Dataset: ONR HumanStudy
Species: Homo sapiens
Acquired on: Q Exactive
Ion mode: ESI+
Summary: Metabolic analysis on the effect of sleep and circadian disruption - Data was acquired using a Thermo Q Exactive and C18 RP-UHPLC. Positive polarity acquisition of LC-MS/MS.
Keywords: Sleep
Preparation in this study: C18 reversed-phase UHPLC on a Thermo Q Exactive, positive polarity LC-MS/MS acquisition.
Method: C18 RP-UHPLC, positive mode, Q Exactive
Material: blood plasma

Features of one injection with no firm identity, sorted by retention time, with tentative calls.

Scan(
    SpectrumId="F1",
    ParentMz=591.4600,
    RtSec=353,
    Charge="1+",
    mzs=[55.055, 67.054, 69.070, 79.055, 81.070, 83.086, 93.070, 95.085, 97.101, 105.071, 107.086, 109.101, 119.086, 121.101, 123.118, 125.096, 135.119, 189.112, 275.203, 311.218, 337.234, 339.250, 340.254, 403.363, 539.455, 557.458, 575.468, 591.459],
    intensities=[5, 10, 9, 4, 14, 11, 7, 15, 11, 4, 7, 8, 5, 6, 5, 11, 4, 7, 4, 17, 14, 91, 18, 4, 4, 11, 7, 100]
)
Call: Fragments with one fitting formula: 121.101 C9H13+, 119.086 C9H11+, 109.101 C8H13+, 107.086 C8H11+, 97.101 C7H13+, 95.085 C7H11+, 93.070 C7H9+, 83.086 C6H11+, 81.070 C6H9+, 69.070 C5H9+, 67.054 C5H7+, 55.055 C4H7+.

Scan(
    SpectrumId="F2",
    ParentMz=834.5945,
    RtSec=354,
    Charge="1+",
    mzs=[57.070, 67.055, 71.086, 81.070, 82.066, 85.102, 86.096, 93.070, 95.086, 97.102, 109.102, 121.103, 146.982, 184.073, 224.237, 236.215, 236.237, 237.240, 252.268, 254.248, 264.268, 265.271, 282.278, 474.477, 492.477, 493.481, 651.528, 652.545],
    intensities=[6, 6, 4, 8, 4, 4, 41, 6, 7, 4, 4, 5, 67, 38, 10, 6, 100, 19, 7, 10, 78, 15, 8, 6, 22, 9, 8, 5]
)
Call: Fragments with one fitting formula: 95.086 C7H11+, 93.070 C7H9+, 86.096 C5H12N+, 81.070 C6H9+, 67.055 C5H7+, 57.070 C4H9+.

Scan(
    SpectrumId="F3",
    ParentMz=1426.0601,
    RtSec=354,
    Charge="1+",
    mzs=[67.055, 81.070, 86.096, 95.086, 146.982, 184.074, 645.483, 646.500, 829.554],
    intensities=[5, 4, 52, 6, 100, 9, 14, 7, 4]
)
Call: Fragments with one fitting formula: 95.086 C7H11+, 86.096 C5H12N+.

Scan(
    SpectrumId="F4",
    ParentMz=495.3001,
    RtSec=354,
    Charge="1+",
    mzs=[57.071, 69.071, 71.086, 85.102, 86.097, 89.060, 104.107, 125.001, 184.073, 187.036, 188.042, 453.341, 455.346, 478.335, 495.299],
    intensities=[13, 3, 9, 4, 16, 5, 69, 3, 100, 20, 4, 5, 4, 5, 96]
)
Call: Fragments with one fitting formula: 104.107 C5H14NO+, 89.060 C4H9O2+, 86.097 C5H12N+, 71.086 C5H11+, 57.071 C4H9+.

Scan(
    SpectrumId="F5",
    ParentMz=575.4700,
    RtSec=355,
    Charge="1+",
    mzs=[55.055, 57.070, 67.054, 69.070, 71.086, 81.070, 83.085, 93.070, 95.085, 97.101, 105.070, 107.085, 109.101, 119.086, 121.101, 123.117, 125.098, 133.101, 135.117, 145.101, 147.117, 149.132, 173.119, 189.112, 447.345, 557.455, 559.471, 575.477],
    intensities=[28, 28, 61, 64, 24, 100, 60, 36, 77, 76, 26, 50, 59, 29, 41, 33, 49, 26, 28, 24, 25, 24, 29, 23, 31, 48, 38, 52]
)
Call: Fragments with one fitting formula: 149.132 C11H17+, 147.117 C11H15+, 145.101 C11H13+, 135.117 C10H15+, 133.101 C10H13+, 123.117 C9H15+, 121.101 C9H13+, 119.086 C9H11+, 109.101 C8H13+, 107.085 C8H11+, 105.070 C8H9+, 97.101 C7H13+, 95.085 C7H11+, 93.070 C7H9+, 83.085 C6H11+, 81.070 C6H9+, 71.086 C5H11+, 69.070 C5H9+, 67.054 C5H7+, 57.070 C4H9+, 55.055 C4H7+. Formula candidates: C36H63O5+ 0.15.

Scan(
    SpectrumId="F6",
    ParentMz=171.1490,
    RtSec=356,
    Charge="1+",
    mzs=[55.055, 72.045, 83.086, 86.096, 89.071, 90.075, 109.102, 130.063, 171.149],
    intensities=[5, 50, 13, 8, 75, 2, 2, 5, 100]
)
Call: Ion C9H19N2O+, likely [M+H]+ of C9H18N2O; structure open.
Structure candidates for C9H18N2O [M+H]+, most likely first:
  3-Cyclohexyl-1,1-dimethylurea, CN(C)C(=O)NC1CCCCC1, p=0.27
  other, p=0.73
Peaks:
  171.149: C9H19N2O+ (precursor)
  89.071: C3H9N2O+ (loss of C6H10)
  86.096: C5H12N+ (loss of C4H7NO)
  83.086: C6H11+ (loss of C3H8N2O)
  72.045: C3H6NO+ (loss of C6H13N)
  55.055: C4H7+

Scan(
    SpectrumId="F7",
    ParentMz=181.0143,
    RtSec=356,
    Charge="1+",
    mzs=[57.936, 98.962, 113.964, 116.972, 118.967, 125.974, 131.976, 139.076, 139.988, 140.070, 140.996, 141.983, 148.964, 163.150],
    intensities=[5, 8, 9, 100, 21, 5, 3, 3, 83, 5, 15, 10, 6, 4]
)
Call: Reads as inorganic or metal-containing ion.

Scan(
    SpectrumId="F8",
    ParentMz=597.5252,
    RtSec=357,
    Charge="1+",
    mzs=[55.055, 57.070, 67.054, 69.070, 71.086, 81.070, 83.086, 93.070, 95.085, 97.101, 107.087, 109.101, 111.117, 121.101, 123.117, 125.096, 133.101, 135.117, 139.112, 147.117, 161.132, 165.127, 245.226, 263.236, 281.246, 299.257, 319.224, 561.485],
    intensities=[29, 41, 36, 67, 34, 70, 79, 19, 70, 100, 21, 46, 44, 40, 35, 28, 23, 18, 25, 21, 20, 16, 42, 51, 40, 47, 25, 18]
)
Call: Formula candidates: C40H69O3+ 0.73. If right, neutral C40H68O3, [M+H]+. Under C40H69O3+: peaks explained: 299.257 C18H35O3+, 281.246 C18H33O2+, 263.236 C18H31O+, 245.226 C18H29+, 165.127 C11H17O+, 161.132 C12H17+, 147.117 C11H15+, 139.112 C9H15O+, 135.117 C10H15+, 133.101 C10H13+, 125.096 C8H13O+, 123.117 C9H15+, 121.101 C9H13+, 111.117 C8H15+, 109.101 C8H13+, 97.101 C7H13+, 95.085 C7H11+, 93.070 C7H9+, 83.086 C6H11+, 81.070 C6H9+, 71.086 C5H11+, 69.070 C5H9+, 67.054 C5H7+, 57.070 C4H9+, 55.055 C4H7+.

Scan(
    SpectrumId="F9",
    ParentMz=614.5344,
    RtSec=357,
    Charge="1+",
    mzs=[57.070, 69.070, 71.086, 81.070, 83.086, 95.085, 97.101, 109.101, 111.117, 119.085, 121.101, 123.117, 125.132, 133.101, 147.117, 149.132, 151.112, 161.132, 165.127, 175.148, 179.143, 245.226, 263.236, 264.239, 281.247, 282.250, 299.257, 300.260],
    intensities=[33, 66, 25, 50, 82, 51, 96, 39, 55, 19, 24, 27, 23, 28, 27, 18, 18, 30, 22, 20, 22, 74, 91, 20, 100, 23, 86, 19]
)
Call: Best ion formula, uncertain: C36H72NO6+.
Peaks:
  299.257: C18H35O3+
  281.247: C18H33O2+
  263.236: C18H31O+
  245.226: C18H29+
  179.143: C12H19O+
  175.148: C13H19+
  165.127: C11H17O+
  161.132: C12H17+
  151.112: C10H15O+
  149.132: C11H17+
  147.117: C11H15+
  133.101: C10H13+
  125.132: C9H17+
  123.117: C9H15+
  121.101: C9H13+
  119.085: C9H11+
  111.117: C8H15+
  109.101: C8H13+
  97.101: C7H13+
  95.085: C7H11+
  83.086: C6H11+
  81.070: C6H9+
  71.086: C5H11+
  69.070: C5H9+
  57.070: C4H9+

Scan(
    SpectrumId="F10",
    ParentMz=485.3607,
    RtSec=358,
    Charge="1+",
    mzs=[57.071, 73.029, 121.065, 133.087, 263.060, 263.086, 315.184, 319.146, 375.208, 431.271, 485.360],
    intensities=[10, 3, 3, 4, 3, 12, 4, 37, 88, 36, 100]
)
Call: The ion is C29H50NaO4+. Another ion of the same compound would help confirm this. Some main peaks are unassigned, so the spectrum may be mixed.

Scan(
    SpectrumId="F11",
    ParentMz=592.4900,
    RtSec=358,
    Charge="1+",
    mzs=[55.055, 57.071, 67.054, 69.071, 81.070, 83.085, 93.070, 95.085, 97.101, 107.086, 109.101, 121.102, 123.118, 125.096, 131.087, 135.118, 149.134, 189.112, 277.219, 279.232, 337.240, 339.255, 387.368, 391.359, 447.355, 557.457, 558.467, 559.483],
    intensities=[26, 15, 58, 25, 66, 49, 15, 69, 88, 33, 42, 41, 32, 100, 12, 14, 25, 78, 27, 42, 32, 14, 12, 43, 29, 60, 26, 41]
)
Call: Fragments with one fitting formula: 135.118 C10H15+, 109.101 C8H13+, 107.086 C8H11+, 97.101 C7H13+, 95.085 C7H11+, 93.070 C7H9+, 83.085 C6H11+, 81.070 C6H9+, 69.071 C5H9+, 67.054 C5H7+, 57.071 C4H9+, 55.055 C4H7+.

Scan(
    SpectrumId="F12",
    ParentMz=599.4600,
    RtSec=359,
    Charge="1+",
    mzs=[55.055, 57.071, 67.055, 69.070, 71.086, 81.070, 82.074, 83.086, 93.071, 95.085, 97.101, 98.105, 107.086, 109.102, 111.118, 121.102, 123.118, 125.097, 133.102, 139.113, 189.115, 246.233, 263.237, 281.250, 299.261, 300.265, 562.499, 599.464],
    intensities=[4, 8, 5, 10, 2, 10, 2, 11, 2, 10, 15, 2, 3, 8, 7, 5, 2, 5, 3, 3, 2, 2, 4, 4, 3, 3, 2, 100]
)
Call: Fragments with one fitting formula: 123.118 C9H15+, 109.102 C8H13+, 107.086 C8H11+, 97.101 C7H13+, 95.085 C7H11+, 93.071 C7H9+, 83.086 C6H11+, 81.070 C6H9+, 71.086 C5H11+, 69.070 C5H9+, 67.055 C5H7+, 57.071 C4H9+, 55.055 C4H7+.

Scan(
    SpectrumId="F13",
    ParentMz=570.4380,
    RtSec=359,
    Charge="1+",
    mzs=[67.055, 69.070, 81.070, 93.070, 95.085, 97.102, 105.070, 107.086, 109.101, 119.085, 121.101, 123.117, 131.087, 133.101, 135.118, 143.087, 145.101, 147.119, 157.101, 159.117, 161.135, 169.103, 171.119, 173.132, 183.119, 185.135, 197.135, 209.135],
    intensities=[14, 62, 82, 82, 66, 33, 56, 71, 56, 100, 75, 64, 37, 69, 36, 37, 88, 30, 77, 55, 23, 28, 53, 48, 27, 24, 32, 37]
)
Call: Fragments with one fitting formula: 173.132 C13H17+, 159.117 C12H15+, 157.101 C12H13+, 145.101 C11H13+, 133.101 C10H13+, 123.117 C9H15+, 121.101 C9H13+, 119.085 C9H11+, 109.101 C8H13+, 107.086 C8H11+, 105.070 C8H9+, 97.102 C7H13+, 95.085 C7H11+, 93.070 C7H9+, 81.070 C6H9+, 69.070 C5H9+, 67.055 C5H7+.

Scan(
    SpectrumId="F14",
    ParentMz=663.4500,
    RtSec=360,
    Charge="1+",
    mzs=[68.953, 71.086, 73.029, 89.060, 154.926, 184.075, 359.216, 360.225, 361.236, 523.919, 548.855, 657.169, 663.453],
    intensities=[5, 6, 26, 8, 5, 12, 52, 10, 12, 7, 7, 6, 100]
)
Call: Fragments with one fitting formula: 89.060 C4H9O2+, 73.029 C3H5O2+, 71.086 C5H11+.

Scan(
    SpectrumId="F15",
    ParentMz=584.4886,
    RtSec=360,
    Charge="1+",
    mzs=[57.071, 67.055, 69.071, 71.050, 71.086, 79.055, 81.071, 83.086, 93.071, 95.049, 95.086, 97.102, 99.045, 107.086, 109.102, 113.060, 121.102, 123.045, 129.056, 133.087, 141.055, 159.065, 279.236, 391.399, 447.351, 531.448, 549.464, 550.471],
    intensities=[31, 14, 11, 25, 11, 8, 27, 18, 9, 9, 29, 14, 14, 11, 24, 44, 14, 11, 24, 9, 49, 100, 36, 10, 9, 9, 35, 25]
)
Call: Fragments with one fitting formula: 141.055 C7H9O3+, 123.045 C7H7O2+, 107.086 C8H11+, 99.045 C5H7O2+, 97.102 C7H13+, 95.086 C7H11+, 95.049 C6H7O+, 93.071 C7H9+, 83.086 C6H11+, 81.071 C6H9+, 79.055 C6H7+, 71.086 C5H11+, 71.050 C4H7O+, 69.071 C5H9+, 67.055 C5H7+, 57.071 C4H9+.

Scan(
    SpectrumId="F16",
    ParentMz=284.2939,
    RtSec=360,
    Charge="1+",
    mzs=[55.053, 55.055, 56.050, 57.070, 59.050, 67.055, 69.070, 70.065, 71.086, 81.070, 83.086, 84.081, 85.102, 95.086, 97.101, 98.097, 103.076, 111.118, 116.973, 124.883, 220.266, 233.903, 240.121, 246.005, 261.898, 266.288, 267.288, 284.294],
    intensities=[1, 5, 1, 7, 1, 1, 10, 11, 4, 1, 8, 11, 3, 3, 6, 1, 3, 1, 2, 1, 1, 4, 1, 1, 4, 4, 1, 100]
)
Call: Ion C18H38NO+, likely [M+H]+ of C18H37NO; structure open.
Structure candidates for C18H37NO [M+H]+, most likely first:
  N-octadecylidenehydroxylamine, CCCCCCCCCCCCCCCCCC=NO, p=0.18
  other, p=0.82
Peaks:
  284.294: C18H38NO+ (precursor)
  98.097: C6H12N+
  97.101: C7H13+
  95.086: C7H11+
  85.102: C6H13+
  84.081: C5H10N+
  83.086: C6H11+
  81.070: C6H9+
  71.086: C5H11+
  70.065: C4H8N+
  69.070: C5H9+
  67.055: C5H7+
  59.050: C3H7O+
  57.070: C4H9+
  56.050: C3H6N+
  55.055: C4H7+

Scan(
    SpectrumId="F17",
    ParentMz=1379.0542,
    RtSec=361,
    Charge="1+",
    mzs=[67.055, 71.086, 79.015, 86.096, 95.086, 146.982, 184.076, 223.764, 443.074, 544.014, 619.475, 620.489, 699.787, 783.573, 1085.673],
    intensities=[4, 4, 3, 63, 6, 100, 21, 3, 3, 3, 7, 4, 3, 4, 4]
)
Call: Best ion formula, uncertain: C72H148NO22+. Another ion of the same compound would help confirm this. Some main peaks are unassigned, so the spectrum may be mixed.

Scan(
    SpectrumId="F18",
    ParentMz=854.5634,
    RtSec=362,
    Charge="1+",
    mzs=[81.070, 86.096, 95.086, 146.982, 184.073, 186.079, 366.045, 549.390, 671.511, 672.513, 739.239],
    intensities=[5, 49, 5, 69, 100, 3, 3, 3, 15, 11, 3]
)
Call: Best ion formula, uncertain: C48H82NNaO8P+. Another ion of the same compound would help confirm this.
Peaks:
  671.511: C40H73NaO4P+
  146.982: C2H5NaO4P+
  95.086: C7H11+
  86.096: C5H12N+
  81.070: C6H9+

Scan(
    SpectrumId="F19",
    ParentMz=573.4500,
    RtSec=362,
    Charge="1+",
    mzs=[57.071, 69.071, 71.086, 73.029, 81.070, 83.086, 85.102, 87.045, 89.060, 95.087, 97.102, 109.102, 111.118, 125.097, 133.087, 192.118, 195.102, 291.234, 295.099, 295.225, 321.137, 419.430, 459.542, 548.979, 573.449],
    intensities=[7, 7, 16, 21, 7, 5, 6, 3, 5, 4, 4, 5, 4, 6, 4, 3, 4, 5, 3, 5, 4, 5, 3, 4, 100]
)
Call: Best ion formula, uncertain: C36H61O5+.
Structure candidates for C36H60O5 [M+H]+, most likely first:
  phenacyl (3R)-3-tetradecanoyloxytetradecanoate, CCCCCCCCCCCCCC(=O)OC(CCCCCCCCCCC)CC(=O)OCC(=O)c1ccccc1, p=0.11
  other, p=0.89
Peaks:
  573.449: C36H61O5+ (precursor)
  295.225: C18H31O3+
  291.234: C19H31O2+
  195.102: C11H15O3+
  125.097: C8H13O+
  109.102: C8H13+
  97.102: C7H13+
  87.045: C4H7O2+
  85.102: C6H13+
  83.086: C6H11+
  81.070: C6H9+
  73.029: C3H5O2+
  71.086: C5H11+
  69.071: C5H9+
  57.071: C4H9+
